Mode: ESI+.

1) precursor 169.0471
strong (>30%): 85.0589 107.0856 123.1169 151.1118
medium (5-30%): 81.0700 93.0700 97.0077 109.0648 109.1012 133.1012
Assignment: Tentative composition C6H10NaO4+. Some main peaks are unassigned, so the spectrum may be mixed. Elutes at 4.3 min.

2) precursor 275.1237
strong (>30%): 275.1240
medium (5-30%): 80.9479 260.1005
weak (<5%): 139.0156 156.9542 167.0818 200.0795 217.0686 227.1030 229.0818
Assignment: Ion C11H19N2O6+, likely [M+H]+ of C11H18N2O6; structure open. Likely class: Carboxylic acids and derivatives. Elutes at 4.4 min.
Candidates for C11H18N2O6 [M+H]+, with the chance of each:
- 0.30 Palythine-serine, COC1=C(NC(CO)C(=O)O)CC(O)(CO)CC1=N
- 0.03 COC1=C(NCO)CC(O)(CO)CC1=NCC(=O)O (in silico)
- 0.67 not listed
Peak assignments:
- 167.0818 = C8H11N2O2+
- 200.0795 = C8H12N2O4+•
- 227.1030 = C10H15N2O4+
- 229.0818 = C9H13N2O5+
- 260.1005 = C10H16N2O6+•
- 275.1240 = C11H19N2O6+ precursor

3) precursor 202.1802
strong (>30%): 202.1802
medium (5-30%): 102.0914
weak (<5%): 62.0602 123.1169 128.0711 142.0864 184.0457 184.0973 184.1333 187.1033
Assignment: [M+H]+ of C11H23NO2, probably 4-Hydroxy-1-(2-hydroxyethyl)-2,2,6,6-tetramethylpiperidine, CC1(C)CC(O)CC(C)(C)N1CCO. Likely class: Piperidines. Elutes at 4.2 min.
Candidates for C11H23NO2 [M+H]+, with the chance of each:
- 0.75 4-Hydroxy-1-(2-hydroxyethyl)-2,2,6,6-tetramethylpiperidine, CC1(C)CC(O)CC(C)(C)N1CCO
- 0.04 1-(2-hydroxyethyl)-2,2,5,6-tetramethylpiperidin-4-ol, CC1C(O)CC(C)(C)N(CCO)C1C
- 0.04 1-(2-hydroxyethyl)-2,2,5,5-tetramethylpiperidin-4-ol, CC1(C)CN(CCO)C(C)(C)CC1O
- 0.17 not listed
Peak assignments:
- 62.0602 = C2H8NO+
- 102.0914 = C5H12NO+
- 123.1169 = C9H15+
- 202.1802 = C11H24NO2+ precursor

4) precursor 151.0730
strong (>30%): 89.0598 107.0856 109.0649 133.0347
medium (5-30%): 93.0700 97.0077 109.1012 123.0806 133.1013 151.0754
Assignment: Ion formula C9H11O2+; adduct and structure open. Elutes at 4.4 min.
Peak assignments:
- 93.0700 = C7H9+
- 107.0856 = C8H11+
- 109.0649 = C7H9O+
- 123.0806 = C8H11O+
- 151.0754 = C9H11O2+ precursor

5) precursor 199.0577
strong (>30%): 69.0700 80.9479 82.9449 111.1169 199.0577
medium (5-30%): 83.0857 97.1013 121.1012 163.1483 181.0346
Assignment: Tentative composition C7H12NaO5+. Some main peaks are unassigned, so the spectrum may be mixed. Elutes at 4.3 min.

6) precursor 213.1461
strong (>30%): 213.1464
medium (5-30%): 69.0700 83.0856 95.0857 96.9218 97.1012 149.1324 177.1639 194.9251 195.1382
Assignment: Unassigned. Elutes at 4.2 min.

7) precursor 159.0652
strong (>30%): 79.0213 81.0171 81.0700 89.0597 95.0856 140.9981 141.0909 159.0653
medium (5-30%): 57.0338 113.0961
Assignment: Ion formula C7H11O4+; adduct and structure open. May be an in-source fragment. Elutes at 4.4 min.
Peak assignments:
- 57.0338 = C3H5O+
- 81.0700 = C6H9+
- 89.0597 = C4H9O2+
- 159.0653 = C7H11O4+ precursor

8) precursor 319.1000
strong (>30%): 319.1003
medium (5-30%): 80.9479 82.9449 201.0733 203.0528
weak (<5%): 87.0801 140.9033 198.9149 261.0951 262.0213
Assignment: Ion C11H20NaO9+, likely [M+Na]+ of C11H20O9; structure open. Elutes at 4.3 min.

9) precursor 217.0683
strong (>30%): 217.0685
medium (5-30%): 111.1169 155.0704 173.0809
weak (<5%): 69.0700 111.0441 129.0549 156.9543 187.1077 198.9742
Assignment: Tentative composition C7H14NaO6+. May be an in-source fragment. Elutes at 4.2 min.

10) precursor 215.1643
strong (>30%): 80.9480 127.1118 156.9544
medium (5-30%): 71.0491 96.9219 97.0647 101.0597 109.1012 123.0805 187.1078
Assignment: Tentative composition C12H23O3+. Elutes at 4.2 min.
Peak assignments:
- 71.0491 = C4H7O+
- 97.0647 = C6H9O+
- 101.0597 = C5H9O2+
- 109.1012 = C8H13+
- 127.1118 = C8H15O+

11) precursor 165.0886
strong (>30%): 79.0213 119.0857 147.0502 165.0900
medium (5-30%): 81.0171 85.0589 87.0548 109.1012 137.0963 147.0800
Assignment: Fragments with one fitting formula: 109.1012 C8H13+. Elutes at 4.4 min.

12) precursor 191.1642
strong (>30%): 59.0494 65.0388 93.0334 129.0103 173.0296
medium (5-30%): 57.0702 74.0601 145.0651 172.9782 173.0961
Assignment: Ion C10H23O3+, likely [M+H]+ of C10H22O3; structure open. Elutes at 4.3 min.

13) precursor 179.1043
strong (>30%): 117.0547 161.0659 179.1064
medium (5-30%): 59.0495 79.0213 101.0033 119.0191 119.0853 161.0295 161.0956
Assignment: Fragments with one fitting formula: 117.0547 C5H9O3+, 59.0495 C3H7O+. Elutes at 4.4 min.

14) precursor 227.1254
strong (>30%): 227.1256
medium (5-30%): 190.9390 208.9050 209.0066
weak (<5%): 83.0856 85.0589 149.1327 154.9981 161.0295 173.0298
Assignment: Tentative composition C10H20NaO4+. This scan alone may not settle the call. Elutes at 4.3 min.

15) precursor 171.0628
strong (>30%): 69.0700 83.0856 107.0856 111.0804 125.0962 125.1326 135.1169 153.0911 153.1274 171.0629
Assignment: Ion C6H12NaO4+, likely [M+Na]+ of C6H12O4; structure open. Elutes at 4.3 min.

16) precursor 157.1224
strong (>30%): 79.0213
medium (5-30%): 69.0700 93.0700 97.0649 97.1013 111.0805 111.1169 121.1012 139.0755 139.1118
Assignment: Ion C9H17O2+, likely [M+H]+ of C9H16O2; structure open. Elutes at 4.3 min.
Candidates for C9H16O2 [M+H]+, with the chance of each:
- 0.10 Delta-nonalactone, CCCCC1CCCC(=O)O1
- 0.90 not listed
Peak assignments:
- 69.0700 = C5H9+
- 93.0700 = C7H9+
- 97.0649 = C6H9O+
- 97.1013 = C7H13+
- 111.0805 = C7H11O+
- 111.1169 = C8H15+
- 121.1012 = C9H13+
- 139.1118 = C9H15O+

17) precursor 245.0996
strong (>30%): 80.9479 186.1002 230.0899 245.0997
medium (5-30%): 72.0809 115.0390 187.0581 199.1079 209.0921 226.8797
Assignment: Fragments with one fitting formula: 72.0809 C4H10N+. Elutes at 4.2 min.

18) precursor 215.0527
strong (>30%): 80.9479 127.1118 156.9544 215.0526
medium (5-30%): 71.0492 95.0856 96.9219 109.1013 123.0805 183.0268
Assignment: Tentative composition C7H12NaO6+. Elutes at 4.3 min.

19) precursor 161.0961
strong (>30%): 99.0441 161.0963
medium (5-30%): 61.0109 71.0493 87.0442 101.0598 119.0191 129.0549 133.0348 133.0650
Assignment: Tentative composition C11H13O+. This ion alone may not settle the call. Elutes at 4.3 min.

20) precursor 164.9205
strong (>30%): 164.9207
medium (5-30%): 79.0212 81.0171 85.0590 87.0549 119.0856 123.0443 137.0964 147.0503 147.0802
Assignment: Unassigned. Elutes at 4.2 min.

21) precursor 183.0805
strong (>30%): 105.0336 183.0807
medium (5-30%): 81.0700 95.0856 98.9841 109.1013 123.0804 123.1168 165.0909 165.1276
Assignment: [M+H]+ of C13H10O; a weak lead is Benzophenone, O=C(c1ccccc1)c1ccccc1 or something close to it. Elutes at 4.4 min.
Candidates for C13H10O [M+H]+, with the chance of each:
- 0.32 Benzophenone, O=C(c1ccccc1)c1ccccc1
- 0.68 not listed
Peak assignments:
- 105.0336 = C7H5O+
- 183.0807 = C13H11O+ precursor

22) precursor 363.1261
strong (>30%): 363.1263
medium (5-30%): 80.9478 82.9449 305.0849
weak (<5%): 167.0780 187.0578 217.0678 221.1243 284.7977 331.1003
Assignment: Tentative composition C13H24NaO10+. This scan alone may not settle the call. Elutes at 4.3 min.

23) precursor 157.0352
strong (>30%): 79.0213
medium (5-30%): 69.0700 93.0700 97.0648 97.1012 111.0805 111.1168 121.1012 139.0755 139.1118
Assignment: Tentative composition C4H13O2S2+. Some main peaks are unassigned, so the spectrum may be mixed. Elutes at 4.2 min.

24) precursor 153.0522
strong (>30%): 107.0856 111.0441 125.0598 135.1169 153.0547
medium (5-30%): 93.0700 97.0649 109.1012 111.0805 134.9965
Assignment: Fragments with one fitting formula: 111.0441 C6H7O2+, 97.0649 C6H9O+. Elutes at 4.4 min.

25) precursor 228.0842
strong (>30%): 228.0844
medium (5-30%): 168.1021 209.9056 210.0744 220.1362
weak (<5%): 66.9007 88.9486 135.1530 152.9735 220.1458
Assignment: Neutral losses: H2O to 210.0744. Elutes at 4.3 min.

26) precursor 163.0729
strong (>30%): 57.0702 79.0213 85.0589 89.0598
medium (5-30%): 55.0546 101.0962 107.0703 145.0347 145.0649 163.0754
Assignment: Ion C10H11O2+, likely [M+H]+ of C10H10O2; structure open. Some main peaks are unassigned, so the spectrum may be mixed. Elutes at 4.2 min.

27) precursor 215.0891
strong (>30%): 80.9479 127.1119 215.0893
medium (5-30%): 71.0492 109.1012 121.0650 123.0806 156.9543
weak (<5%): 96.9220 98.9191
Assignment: Tentative composition C8H16NaO5+. This spectrum alone may not be enough to confirm it. Elutes at 4.2 min.
Peak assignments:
- 71.0492 = C4H7O+
- 121.0650 = C8H9O+
- 123.0806 = C8H11O+
- 215.0893 = C8H16NaO5+ precursor

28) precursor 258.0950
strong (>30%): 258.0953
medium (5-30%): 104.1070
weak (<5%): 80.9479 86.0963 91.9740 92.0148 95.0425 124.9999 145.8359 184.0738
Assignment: [M+Na]+ of C9H17NO6; a weak lead is Methyl 2-acetamido-2-deoxy-glucopyranoside, COC1OC(CO)C(O)C(O)C1NC(C)=O or something close to it. This ion alone may not settle the call. Elutes at 4.4 min.
Peak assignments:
- 86.0963 = C5H12N+
- 104.1070 = C5H14NO+
- 184.0738 = C9H12O4+•
- 258.0953 = C9H17NNaO6+ precursor

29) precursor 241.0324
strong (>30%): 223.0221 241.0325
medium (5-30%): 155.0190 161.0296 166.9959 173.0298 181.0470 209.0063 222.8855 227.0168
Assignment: Neutral losses: H2O to 223.0221, CH4O to 209.0063. Elutes at 4.2 min.

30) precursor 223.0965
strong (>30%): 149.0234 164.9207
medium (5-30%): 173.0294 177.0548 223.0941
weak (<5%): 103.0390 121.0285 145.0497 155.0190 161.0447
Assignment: Ion formula C12H15O4+; adduct and structure open. Elutes at 4.2 min.
Peak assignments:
- 145.0497 = C6H9O4+
- 149.0234 = C8H5O3+
- 177.0548 = C10H9O3+
- 223.0941 = C12H15O4+ precursor

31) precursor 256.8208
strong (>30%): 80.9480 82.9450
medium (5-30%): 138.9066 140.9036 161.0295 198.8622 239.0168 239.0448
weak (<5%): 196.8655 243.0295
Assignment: Likely inorganic or metal-containing ion. Elutes at 4.4 min.

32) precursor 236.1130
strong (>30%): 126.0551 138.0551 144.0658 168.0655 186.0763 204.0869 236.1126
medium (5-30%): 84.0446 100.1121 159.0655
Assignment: [M+H]+ of C9H17NO6; a weak lead is Methyl 2-acetamido-2-deoxy-glucopyranoside, COC1OC(CO)C(O)C(O)C1NC(C)=O or something close to it. Elutes at 4.3 min.
Candidates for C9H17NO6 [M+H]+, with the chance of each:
- 0.13 COC1C(O)C(CO)OC(O)C1NC(C)=O
- 0.10 Methyl 2-acetamido-2-deoxy-glucopyranoside, COC1OC(CO)C(O)C(O)C1NC(C)=O
- 0.77 not listed
Peak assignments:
- 84.0446 = C4H6NO+
- 100.1121 = C6H14N+
- 126.0551 = C6H8NO2+
- 138.0551 = C7H8NO2+
- 144.0658 = C6H10NO3+
- 159.0655 = C7H11O4+
- 168.0655 = C8H10NO3+
- 186.0763 = C8H12NO4+
- 204.0869 = C8H14NO5+
- 236.1126 = C9H18NO6+ precursor

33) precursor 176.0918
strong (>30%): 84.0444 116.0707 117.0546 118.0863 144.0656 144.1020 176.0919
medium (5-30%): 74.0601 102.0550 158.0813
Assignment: Ion C7H14NO4+, likely [M+H]+ of C7H13NO4; structure open. Elutes at 4.3 min.
Peak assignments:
- 74.0601 = C3H8NO+
- 84.0444 = C4H6NO+
- 102.0550 = C4H8NO2+
- 116.0707 = C5H10NO2+
- 117.0546 = C5H9O3+
- 118.0863 = C5H12NO2+
- 144.0656 = C6H10NO3+
- 158.0813 = C7H12NO3+
- 176.0919 = C7H14NO4+ precursor

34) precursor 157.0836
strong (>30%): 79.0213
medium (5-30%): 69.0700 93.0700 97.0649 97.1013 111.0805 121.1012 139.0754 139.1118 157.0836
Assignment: Ion C6H14NaO3+, likely [M+Na]+ of C6H14O3; structure open. Some main peaks are unassigned, so the spectrum may be mixed. Elutes at 4.3 min.

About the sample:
Source given for the study: environmental samples
This injection: extract: PPL solid-phase extraction; material: algae extract 5% in marine DOM; method: laboratory 24
Project: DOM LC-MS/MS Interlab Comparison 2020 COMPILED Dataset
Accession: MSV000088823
